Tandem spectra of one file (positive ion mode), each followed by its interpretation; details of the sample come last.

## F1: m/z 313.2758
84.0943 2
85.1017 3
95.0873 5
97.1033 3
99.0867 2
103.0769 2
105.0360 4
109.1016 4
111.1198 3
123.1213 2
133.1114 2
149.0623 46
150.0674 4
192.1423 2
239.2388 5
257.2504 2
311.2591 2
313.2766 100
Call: Composition C19H37O3+; not identified further. Observed at 428 s.

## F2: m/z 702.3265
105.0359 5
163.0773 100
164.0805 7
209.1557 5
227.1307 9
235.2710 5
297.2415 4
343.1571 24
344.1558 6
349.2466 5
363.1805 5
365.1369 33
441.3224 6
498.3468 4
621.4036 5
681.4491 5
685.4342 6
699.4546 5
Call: Tentatively Di(propylene glycol) dibenzoate, CC(COCC(C)OC(=O)c1ccccc1)OC(=O)c1ccccc1 or a related isomer (C20H22O5, [2M+NH4]+). Another ion of the same compound would help confirm this. Observed at 358 s.
Peaks:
- 105.0359: C7H5O+
- 163.0773: C10H11O2+
- 209.1557: C13H21O2+
- 227.1307: C12H19O4+
- 343.1571: C20H23O5+
- 365.1369: C29H17+

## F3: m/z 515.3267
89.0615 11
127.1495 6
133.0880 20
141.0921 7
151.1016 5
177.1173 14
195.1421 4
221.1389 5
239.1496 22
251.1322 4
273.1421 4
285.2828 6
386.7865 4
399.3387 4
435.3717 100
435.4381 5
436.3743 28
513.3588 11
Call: Tentatively CCCCCCCCCCCCCCOCCOCCOCCOCCOCCOS(=O)(=O)O or a related isomer (C24H50O9S, [M+H]+). Class: Organic sulfuric acids and derivatives. Observed at 424 s.
Structure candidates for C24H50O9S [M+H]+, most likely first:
- CCCCCCCCCCCCCCOCCOCCOCCOCCOCCOS(=O)(=O)O, p=56%
- none of these, p=44%
Peaks:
- 89.0615: C4H9O2+
- 127.1495: C9H19+
- 133.0880: C6H13O3+
- 141.0921: C8H13O2+
- 285.2828: C18H37O2+
- 435.3717: C24H51O6+

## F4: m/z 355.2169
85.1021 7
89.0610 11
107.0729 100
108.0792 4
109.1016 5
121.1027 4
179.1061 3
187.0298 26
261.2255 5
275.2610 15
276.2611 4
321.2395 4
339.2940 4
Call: [M+H]+ of C16H34O6S; probably 2-(2-dodecoxyethoxy)ethyl hydrogen sulfate, CCCCCCCCCCCCOCCOCCOS(=O)(=O)O or a near isomer. Observed at 358 s.
Structure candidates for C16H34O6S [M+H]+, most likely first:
- 2-(2-dodecoxyethoxy)ethyl hydrogen sulfate, CCCCCCCCCCCCOCCOCCOS(=O)(=O)O, p=72%
- none of these, p=28%
Peaks:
- 85.1021: C6H13+
- 89.0610: C4H9O2+
- 107.0729: C4H11O3+
- 109.1016: C8H13+
- 187.0298: C4H11O6S+
- 275.2610: C16H35O3+

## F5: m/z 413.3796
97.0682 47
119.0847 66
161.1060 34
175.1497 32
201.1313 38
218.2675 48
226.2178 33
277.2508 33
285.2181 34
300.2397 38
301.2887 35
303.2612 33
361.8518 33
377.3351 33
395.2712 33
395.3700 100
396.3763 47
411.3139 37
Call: Tentative composition C29H49O+. Some main peaks are unassigned, so the spectrum may be mixed. Observed at 448 s.

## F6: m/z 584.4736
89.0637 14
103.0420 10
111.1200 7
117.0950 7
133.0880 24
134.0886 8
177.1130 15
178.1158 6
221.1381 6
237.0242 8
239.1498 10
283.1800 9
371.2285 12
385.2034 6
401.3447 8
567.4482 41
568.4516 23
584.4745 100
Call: Tentative composition C30H66NO9+. Observed at 415 s.
Peaks:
- 133.0880: C6H13O3+
- 177.1130: C8H17O4+
- 221.1381: C10H21O5+
- 239.1498: C10H23O6+
- 371.2285: C16H35O9+
- 567.4482: C30H63O9+
- 568.4516: C29H62NO9+
- 584.4745: C30H66NO9+ (precursor)

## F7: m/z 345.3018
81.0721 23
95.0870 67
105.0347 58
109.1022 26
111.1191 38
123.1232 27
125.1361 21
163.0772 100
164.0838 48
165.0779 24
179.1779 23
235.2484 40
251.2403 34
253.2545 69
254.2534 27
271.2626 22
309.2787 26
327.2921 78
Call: Likely formula C20H40O4 ([M+H]+, ion C20H41O4+). Observed at 442 s.

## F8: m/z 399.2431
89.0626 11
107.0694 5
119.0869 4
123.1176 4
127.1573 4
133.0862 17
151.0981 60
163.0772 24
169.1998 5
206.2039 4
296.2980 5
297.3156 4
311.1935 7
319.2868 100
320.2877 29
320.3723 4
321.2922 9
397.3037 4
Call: Tentatively 2-[2-(2-dodecoxyethoxy)ethoxy]ethyl hydrogen sulfate, CCCCCCCCCCCCOCCOCCOCCOS(=O)(=O)O or a related isomer (C18H38O7S, [M+H]+). Observed at 363 s.
Structure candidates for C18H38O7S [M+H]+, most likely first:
- 2-[2-(2-dodecoxyethoxy)ethoxy]ethyl hydrogen sulfate, CCCCCCCCCCCCOCCOCCOCCOS(=O)(=O)O, p=52%
- none of these, p=48%
Peaks:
- 123.1176: C9H15+
- 133.0862: C6H13O3+
- 151.0981: C6H15O4+
- 163.0772: C10H11O2+
- 311.1935: C14H31O5S+
- 319.2868: C18H39O4+

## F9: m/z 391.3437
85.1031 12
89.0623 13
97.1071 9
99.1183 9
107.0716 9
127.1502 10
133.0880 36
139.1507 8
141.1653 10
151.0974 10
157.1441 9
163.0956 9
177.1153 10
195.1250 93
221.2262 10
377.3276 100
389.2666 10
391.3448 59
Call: Tentative composition C22H47O5+. The call may need more than this one scan. Observed at 420 s.
Structure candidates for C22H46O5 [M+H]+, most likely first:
- 2-[2-[2-(2-tetradecoxyethoxy)ethoxy]ethoxy]ethanol, CCCCCCCCCCCCCCOCCOCCOCCOCCO, p=33%
- none of these, p=67%
Peaks:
- 85.1031: C6H13+
- 99.1183: C7H15+
- 107.0716: C4H11O3+
- 127.1502: C9H19+
- 139.1507: C10H19+
- 141.1653: C10H21+
- 151.0974: C6H15O4+
- 177.1153: C8H17O4+
- 195.1250: C8H19O5+
- 377.3276: C21H45O5+
- 391.3448: C22H47O5+ (precursor)

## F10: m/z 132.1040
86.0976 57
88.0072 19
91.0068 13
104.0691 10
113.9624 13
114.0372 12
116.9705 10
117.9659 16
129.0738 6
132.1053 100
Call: Neutral losses: CH2O2 to 86.0976. Low-mass fragments fit 86.0976 C5H12N+. Possible markers: 86.0976 (leucine or isoleucine immonium). Observed at 445 s.

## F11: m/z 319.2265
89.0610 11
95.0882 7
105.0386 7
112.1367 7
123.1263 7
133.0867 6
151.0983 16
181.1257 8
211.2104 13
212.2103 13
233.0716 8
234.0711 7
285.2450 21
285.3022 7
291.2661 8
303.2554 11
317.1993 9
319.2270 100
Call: Tentative composition C18H32NaO3+. Another ion of the same compound would help confirm this. Observed at 392 s.

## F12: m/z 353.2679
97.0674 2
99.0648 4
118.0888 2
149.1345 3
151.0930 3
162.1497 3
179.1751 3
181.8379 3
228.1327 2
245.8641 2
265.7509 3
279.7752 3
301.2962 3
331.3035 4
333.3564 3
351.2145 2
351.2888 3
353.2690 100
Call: Composition C19H38NaO4+; not identified further. Another ion of the same compound would help confirm this. Observed at 435 s.

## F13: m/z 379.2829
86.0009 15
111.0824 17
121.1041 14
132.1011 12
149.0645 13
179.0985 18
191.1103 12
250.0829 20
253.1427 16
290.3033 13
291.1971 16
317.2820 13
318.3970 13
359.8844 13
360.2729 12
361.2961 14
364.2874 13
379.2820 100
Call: Composition C21H40NaO4+; not identified further. Another ion of the same compound would help confirm this. Some main peaks are unassigned, so the spectrum may be mixed. Observed at 448 s.

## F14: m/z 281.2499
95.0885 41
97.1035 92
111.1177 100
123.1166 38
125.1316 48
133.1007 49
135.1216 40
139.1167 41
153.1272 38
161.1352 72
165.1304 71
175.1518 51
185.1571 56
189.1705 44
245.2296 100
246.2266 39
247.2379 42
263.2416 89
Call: Composition C18H33O2+; not identified further. Observed at 445 s.

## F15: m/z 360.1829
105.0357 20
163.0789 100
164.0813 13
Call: Tentative composition C20H26NO5+. Another ion of the same compound would help confirm this. Some main peaks are unassigned, so the spectrum may be mixed. Observed at 363 s.

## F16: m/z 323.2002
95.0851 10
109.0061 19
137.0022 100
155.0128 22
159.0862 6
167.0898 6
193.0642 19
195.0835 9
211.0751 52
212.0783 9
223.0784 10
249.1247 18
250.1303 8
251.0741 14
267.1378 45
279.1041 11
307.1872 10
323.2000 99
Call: Tentatively butyl 3-dibutoxyphosphorylpropanoate, CCCCOC(=O)CCP(=O)(OCCCC)OCCCC (C15H31O5P, [M+H]+). This scan alone may not settle the call. Observed at 350 s.
Structure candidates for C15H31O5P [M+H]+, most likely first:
- butyl 3-dibutoxyphosphorylpropanoate, CCCCOC(=O)CCP(=O)(OCCCC)OCCCC, p=68%
- none of these, p=32%
Peaks:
- 95.0851: C7H11+
- 109.0061: C2H6O3P+
- 137.0022: C3H6O4P+
- 193.0642: C7H14O4P+
- 211.0751: C7H16O5P+
- 249.1247: C11H22O4P+
- 267.1378: C11H24O5P+
- 323.2000: C15H32O5P+ (precursor)

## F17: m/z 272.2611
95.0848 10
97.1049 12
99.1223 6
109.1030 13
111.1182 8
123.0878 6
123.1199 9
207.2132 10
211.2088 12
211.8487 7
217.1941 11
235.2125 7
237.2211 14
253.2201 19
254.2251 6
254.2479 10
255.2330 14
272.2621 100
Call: Tentative composition C16H34NO2+. Observed at 367 s.

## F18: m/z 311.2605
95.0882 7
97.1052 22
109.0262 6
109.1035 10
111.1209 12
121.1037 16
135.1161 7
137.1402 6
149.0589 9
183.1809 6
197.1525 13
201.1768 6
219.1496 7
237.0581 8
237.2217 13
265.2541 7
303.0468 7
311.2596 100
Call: Tentative composition C19H35O3+. Observed at 404 s.

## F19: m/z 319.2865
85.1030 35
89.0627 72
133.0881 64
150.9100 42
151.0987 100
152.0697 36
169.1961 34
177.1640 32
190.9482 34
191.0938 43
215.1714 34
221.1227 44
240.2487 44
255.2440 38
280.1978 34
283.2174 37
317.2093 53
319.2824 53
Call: Low-mass fragments fit 169.1961 C12H25+, 85.1030 C6H13+. Observed at 363 s.

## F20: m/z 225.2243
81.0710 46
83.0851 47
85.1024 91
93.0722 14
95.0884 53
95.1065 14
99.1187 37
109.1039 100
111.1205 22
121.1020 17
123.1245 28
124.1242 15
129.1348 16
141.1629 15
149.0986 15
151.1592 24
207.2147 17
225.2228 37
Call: Likely formula C15H30O2 ([M+H-H2O]+, ion C15H29O+). This scan alone may not settle the call. Observed at 440 s.
Structure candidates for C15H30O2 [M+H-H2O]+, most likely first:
- Pentadecanoic acid, CCCCCCCCCCCCCCC(=O)O, p=14%
- none of these, p=86%
Peaks:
- 81.0710: C6H9+
- 83.0851: C6H11+
- 85.1024: C6H13+
- 93.0722: C7H9+
- 99.1187: C7H15+
- 109.1039: C8H13+
- 121.1020: C9H13+
- 207.2147: C15H27+
- 225.2228: C15H29O+ (precursor)

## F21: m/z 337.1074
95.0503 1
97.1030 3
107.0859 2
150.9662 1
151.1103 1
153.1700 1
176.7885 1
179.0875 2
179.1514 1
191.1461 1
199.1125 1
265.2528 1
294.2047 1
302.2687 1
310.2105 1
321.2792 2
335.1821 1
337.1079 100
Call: Composition C18H18NaO5+; not identified further. Another ion of the same compound would help confirm this. Observed at 439 s.

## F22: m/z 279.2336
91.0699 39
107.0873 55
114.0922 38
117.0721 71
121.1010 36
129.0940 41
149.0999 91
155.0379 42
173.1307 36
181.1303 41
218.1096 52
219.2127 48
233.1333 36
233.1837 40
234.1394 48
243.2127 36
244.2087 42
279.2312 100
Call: Tentative composition C18H31O2+. Observed at 437 s.

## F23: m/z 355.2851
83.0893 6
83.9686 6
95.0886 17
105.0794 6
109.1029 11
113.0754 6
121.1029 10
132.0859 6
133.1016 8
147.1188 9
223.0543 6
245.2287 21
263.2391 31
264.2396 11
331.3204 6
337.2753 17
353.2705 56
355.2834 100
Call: Tentative composition C21H39O4+. Observed at 428 s.

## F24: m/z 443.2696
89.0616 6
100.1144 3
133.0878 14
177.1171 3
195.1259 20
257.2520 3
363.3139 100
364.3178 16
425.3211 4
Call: [M+H]+ of C20H42O8S; probably CCCCCCCCCCCCOCCOCCOCCOCCOS(=O)(=O)O or a near isomer. Observed at 366 s.
Structure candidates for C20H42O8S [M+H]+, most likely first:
- CCCCCCCCCCCCOCCOCCOCCOCCOS(=O)(=O)O, p=73%
- none of these, p=27%
Peaks:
- 89.0616: C4H9O2+
- 133.0878: C6H13O3+
- 195.1259: C8H19O5+
- 363.3139: C20H43O5+

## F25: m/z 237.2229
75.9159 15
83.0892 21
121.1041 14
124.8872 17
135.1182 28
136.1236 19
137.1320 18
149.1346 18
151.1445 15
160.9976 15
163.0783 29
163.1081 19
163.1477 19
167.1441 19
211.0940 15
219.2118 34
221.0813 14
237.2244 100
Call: Composition C16H29O+; not identified further. Observed at 360 s.

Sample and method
Sample origin: Homo sapiens
MS platform: maXis
Preparation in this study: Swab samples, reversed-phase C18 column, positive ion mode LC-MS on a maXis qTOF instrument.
Run details: method: C18 column, positive mode, maXis; material: swab, ear
Title: Surferbiome Morocco
MassIVE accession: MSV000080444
